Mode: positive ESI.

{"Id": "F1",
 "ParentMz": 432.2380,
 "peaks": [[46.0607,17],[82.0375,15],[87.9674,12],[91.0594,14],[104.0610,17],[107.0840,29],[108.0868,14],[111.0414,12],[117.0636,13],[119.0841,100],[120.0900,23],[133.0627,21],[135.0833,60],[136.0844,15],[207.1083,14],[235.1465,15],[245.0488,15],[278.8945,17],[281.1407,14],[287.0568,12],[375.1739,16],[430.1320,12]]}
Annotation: Best ion formula, uncertain: C24H34NO6+. This scan alone may not settle the call. Much of the strong signal is not assigned to this ion. Retention time: 369 s.

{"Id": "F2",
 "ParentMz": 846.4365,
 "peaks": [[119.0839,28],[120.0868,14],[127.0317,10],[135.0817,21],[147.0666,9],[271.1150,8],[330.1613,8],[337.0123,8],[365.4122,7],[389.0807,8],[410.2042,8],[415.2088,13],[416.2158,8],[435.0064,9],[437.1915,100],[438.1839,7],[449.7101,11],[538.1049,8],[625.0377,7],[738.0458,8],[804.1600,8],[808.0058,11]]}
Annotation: Best ion formula, uncertain: C48H64NO12+. Another ion of the same compound would help confirm this. Retention time: 369 s.

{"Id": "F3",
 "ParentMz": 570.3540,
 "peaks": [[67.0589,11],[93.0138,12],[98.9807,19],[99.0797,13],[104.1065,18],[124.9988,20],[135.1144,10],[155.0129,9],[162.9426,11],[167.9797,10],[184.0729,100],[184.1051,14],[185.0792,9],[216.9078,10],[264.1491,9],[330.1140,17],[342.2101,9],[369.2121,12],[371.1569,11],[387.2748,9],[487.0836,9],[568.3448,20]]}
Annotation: Tentatively the lipid LPC 22:5 (C30H52NO7P, [M+H]+). Retention time: 402 s.

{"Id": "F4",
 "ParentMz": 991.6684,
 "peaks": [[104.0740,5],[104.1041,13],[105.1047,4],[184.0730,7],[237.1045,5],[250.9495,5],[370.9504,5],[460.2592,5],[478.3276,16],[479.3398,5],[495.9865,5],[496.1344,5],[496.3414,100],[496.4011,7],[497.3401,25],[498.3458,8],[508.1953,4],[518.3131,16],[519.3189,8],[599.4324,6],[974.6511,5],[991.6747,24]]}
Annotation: Composition C48H101N2O14P2+; not identified further. This scan alone may not settle the call. Retention time: 408 s.
Peaks: m/z 184.0730 C5H15NO4P+; m/z 250.9495 C6H5O7P2+; m/z 478.3276 C24H49NO6P+; m/z 496.4011 C29H54NO5+; m/z 599.4324 C29H65N2O6P2+; m/z 974.6511 C48H98NO14P2+; m/z 991.6747 C48H101N2O14P2+ precursor

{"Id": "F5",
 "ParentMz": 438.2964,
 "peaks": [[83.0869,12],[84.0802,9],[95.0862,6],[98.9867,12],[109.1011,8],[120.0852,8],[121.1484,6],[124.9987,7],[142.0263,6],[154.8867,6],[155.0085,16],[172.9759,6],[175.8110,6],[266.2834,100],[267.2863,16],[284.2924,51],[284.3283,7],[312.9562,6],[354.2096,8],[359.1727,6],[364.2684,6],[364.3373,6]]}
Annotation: Likely the lipid LPE O-16:1 (C21H44NO6P, [M+H]+). Retention time: 416 s.
Peaks: m/z 84.0802 C5H10N+; m/z 95.0862 C7H11+; m/z 109.1011 C8H13+; m/z 142.0263 C2H9NO4P+; m/z 266.2834 C18H36N+

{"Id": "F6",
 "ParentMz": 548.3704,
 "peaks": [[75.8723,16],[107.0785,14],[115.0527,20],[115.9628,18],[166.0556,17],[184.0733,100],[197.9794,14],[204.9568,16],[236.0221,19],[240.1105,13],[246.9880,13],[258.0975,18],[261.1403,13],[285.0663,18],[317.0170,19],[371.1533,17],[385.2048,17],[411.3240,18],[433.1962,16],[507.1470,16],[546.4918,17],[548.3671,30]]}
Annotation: Tentatively the lipid LPC 20:2 or its isomer PC O-20:2 (C28H54NO7P, [M+H]+). Retention time: 430 s.

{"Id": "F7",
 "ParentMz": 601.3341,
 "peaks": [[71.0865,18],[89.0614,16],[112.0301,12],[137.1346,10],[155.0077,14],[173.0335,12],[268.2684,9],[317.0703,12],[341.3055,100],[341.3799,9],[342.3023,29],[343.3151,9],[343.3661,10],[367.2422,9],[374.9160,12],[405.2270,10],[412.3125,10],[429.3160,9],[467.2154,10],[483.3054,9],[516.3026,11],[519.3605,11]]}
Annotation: Tentatively the lipid LPI 18:0 (C27H53O12P, [M+H]+). This scan alone may not settle the call. Retention time: 438 s.
Peaks: m/z 71.0865 C5H11+; m/z 341.3055 C21H41O3+; m/z 341.3799 C23H49O+; m/z 405.2270 C16H38O9P+; m/z 483.3054 C23H48O8P+

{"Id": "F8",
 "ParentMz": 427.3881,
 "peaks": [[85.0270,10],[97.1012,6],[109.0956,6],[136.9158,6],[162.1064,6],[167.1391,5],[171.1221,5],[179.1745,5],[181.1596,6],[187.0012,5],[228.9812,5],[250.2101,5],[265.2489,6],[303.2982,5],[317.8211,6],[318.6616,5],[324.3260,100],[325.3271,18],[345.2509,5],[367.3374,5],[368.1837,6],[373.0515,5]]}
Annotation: Ion C25H51N2O3+, likely [M+H]+ of C25H50N2O3; structure open. Retention time: 446 s.
Ranked candidates for C25H50N2O3 [M+H]+: carboxymethyl-dimethyl-[3-(octadecanoylamino)propyl]azanium, CCCCCCCCCCCCCCCCCC(=O)NCCC[N+](C)(C)CC(=O)[O-], p=0.29; CC(C)CCCCCCCCCCCCCCC(=O)NCCC[N+](C)(C)CC(=O)[O-], p=0.05; none of these, p=0.66
Peaks: m/z 97.1012 C7H13+; m/z 181.1596 C12H21O+; m/z 324.3260 C21H42NO+

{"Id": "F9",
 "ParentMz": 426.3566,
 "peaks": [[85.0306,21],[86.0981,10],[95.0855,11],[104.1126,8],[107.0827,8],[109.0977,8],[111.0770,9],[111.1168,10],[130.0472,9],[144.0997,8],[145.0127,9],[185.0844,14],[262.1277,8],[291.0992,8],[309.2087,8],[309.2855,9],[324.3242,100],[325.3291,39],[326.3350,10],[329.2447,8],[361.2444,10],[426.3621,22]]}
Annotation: Best ion formula, uncertain: C25H48NO4+. This scan alone may not settle the call. Retention time: 450 s.
Peaks: m/z 95.0855 C7H11+; m/z 111.1168 C8H15+; m/z 324.3242 C21H42NO+; m/z 426.3621 C25H48NO4+ precursor

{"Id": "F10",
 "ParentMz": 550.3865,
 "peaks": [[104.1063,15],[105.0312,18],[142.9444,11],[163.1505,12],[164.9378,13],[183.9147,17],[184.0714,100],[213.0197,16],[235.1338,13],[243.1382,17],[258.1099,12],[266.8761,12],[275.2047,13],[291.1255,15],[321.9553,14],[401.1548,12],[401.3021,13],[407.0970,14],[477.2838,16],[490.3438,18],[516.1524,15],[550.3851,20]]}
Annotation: Ion C28H57NO7P+, likely [M+H]+ of C28H56NO7P; structure open. Retention time: 455 s.

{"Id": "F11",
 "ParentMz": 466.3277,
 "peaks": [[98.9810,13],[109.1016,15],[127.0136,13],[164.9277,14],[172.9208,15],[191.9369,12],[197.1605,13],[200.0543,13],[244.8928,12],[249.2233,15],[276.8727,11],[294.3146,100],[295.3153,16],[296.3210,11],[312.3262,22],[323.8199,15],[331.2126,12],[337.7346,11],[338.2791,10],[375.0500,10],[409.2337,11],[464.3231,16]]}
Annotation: Best ion formula, uncertain: C23H49NO6P+. Retention time: 456 s.

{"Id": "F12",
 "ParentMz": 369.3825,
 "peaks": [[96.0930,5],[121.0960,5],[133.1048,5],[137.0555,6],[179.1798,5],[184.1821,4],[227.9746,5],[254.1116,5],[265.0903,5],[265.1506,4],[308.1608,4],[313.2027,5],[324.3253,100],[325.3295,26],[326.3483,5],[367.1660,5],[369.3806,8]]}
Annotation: Ion C23H49N2O+, likely [M+H]+ of C23H48N2O; structure open. Retention time: 476 s.
Ranked candidates for C23H48N2O [M+H]+: Stearamidopropyl dimethylamine, CCCCCCCCCCCCCCCCCC(=O)NCCCN(C)C, p=0.39; N-[3-(dimethylamino)propyl]-16-methylheptadecanamide, CC(C)CCCCCCCCCCCCCCC(=O)NCCCN(C)C, p=0.07; none of these, p=0.54
Peaks: m/z 179.1798 C13H23+; m/z 324.3253 C21H42NO+; m/z 369.3806 C23H49N2O+ precursor

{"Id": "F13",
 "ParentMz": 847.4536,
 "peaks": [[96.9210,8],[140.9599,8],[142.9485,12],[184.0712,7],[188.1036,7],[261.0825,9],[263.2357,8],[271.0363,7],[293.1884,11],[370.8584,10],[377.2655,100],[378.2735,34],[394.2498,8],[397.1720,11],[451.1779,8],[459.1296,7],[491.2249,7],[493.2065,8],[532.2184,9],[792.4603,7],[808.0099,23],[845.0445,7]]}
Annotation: Best ion formula, uncertain: C44H73KO11P+. Another ion of the same compound would help confirm this. Retention time: 486 s.

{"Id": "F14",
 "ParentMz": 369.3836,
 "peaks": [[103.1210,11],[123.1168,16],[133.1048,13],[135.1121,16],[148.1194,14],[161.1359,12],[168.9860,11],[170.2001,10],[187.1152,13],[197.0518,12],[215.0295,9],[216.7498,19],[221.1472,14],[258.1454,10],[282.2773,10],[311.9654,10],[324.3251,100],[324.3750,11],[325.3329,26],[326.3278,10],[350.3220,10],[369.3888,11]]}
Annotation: Ion C23H49N2O+, likely [M+H]+ of C23H48N2O; structure open. Retention time: 508 s.

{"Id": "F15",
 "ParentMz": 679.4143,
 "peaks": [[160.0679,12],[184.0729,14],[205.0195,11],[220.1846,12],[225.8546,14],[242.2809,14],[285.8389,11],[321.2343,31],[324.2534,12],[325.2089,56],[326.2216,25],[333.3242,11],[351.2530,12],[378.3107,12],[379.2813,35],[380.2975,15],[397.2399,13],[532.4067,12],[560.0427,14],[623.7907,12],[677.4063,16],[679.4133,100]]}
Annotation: Best ion formula, uncertain: C39H60NaO8+. Another ion of the same compound would help confirm this. Retention time: 516 s.

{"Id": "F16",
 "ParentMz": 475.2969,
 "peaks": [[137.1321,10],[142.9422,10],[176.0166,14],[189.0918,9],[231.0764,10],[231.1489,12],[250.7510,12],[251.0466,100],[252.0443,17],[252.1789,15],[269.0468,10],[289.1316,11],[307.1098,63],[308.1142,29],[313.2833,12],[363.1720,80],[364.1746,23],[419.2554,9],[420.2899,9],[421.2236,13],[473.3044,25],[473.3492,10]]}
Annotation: Best ion formula, uncertain: C28H44O4P+. Class: Organic phosphoric acids and derivatives. Retention time: 521 s.
Ranked candidates for C28H43O4P [M+H]+: CC(C)(C)CC(C)(C)c1ccc(OP(=O)(O)Oc2ccc(C(C)(C)CC(C)(C)C)cc2)cc1, p=0.20; bis(4-tert-butylphenyl) 2-ethylhexyl phosphate, CCCCC(CC)COP(=O)(Oc1ccc(C(C)(C)C)cc1)Oc1ccc(C(C)(C)C)cc1, p=0.20; bis(4-octylphenyl) hydrogen phosphate, CCCCCCCCc1ccc(OP(=O)(O)Oc2ccc(CCCCCCCC)cc2)cc1, p=0.04; bis(2,4-ditert-butylphenyl) hydrogen phosphate, CC(C)(C)c1ccc(OP(=O)(O)Oc2ccc(C(C)(C)C)cc2C(C)(C)C)c(C(C)(C)C)c1, p=0.04; none of these, p=0.52
Peaks: m/z 137.1321 C10H17+; m/z 251.0466 C12H12O4P+; m/z 307.1098 C16H20O4P+; m/z 363.1720 C20H28O4P+

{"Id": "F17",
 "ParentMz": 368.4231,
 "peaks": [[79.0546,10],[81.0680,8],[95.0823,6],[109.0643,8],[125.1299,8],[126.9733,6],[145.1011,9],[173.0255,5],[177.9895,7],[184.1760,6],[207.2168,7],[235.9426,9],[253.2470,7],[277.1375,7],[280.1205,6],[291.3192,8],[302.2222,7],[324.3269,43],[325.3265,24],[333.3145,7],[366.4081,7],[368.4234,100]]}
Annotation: Best ion formula, uncertain: C25H54N+. This scan alone may not settle the call. Retention time: 555 s.

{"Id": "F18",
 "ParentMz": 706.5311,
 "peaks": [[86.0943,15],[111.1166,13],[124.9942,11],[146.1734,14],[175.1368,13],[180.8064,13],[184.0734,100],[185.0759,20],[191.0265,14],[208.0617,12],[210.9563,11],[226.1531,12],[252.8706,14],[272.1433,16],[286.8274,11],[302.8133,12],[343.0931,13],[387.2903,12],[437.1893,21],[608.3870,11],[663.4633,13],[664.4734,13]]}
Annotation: By mass alone: 111.1166 C8H15+. Retention time: 565 s.

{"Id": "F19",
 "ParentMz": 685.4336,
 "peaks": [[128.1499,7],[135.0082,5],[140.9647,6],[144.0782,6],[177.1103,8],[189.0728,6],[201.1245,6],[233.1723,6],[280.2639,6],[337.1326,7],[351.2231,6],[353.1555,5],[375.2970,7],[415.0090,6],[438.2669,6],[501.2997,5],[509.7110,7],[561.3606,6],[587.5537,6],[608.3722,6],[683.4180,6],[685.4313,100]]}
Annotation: Composition C42H63NaO4P+; not identified further. Another ion of the same compound would help confirm this. Retention time: 569 s.

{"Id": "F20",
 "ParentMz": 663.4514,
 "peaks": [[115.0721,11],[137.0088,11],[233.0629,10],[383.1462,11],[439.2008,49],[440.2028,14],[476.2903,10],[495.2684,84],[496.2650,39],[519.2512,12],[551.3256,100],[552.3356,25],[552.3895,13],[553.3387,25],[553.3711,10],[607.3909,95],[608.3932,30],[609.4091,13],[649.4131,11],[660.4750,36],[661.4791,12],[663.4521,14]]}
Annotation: Likely Tris(2,4-di-tert-butylphenyl)phosphate, CC(C)(C)c1ccc(OP(=O)(Oc2ccc(C(C)(C)C)cc2C(C)(C)C)Oc2ccc(C(C)(C)C)cc2C(C)(C)C)c(C(C)(C)C)c1 or a close isomer (C42H63O4P, [M+H]+). Class: Organic phosphoric acids and derivatives. Retention time: 577 s.
Ranked candidates for C42H63O4P [M+H]+: Tris(2,4-di-tert-butylphenyl)phosphate, CC(C)(C)c1ccc(OP(=O)(Oc2ccc(C(C)(C)C)cc2C(C)(C)C)Oc2ccc(C(C)(C)C)cc2C(C)(C)C)c(C(C)(C)C)c1, p=0.43; tris(2,6-ditert-butylphenyl) phosphate, CC(C)(C)c1cccc(C(C)(C)C)c1OP(=O)(Oc1c(C(C)(C)C)cccc1C(C)(C)C)Oc1c(C(C)(C)C)cccc1C(C)(C)C, p=0.03; none of these, p=0.54
Peaks: m/z 439.2008 C26H32O4P+; m/z 495.2684 C30H40O4P+; m/z 551.3256 C34H48O4P+; m/z 552.3356 C34H49O4P+•; m/z 607.3909 C38H56O4P+; m/z 609.4091 C38H58O4P+; m/z 663.4521 C42H64O4P+ precursor

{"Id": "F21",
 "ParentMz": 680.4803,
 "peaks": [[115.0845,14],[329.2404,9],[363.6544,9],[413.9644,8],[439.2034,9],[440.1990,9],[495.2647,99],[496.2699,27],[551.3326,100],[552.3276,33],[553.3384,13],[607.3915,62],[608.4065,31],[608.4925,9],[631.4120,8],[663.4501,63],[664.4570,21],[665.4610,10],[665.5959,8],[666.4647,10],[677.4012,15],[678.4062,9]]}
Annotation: Best ion formula, uncertain: C42H67NO4P+. This scan alone may not settle the call. Retention time: 585 s.

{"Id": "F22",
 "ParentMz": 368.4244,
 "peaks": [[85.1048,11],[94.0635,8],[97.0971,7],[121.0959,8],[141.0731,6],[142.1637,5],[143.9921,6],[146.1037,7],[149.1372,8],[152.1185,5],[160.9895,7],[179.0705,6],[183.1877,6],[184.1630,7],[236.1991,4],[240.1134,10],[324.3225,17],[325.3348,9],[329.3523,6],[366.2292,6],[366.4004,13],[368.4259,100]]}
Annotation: Best ion formula, uncertain: C25H54N+. This scan alone may not settle the call. Retention time: 586 s.

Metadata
Species: Mus musculus
Instrument: maXis
Preparation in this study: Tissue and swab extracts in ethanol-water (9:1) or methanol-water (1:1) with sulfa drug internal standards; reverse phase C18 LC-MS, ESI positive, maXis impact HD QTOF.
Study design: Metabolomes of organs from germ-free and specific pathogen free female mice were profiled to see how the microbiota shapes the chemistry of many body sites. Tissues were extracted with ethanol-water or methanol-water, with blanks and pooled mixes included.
Health: healthy
Genotype: specific pathogen free
Method: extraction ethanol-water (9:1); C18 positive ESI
Sex: female
Extract: ethanol-water (9:1)
Project: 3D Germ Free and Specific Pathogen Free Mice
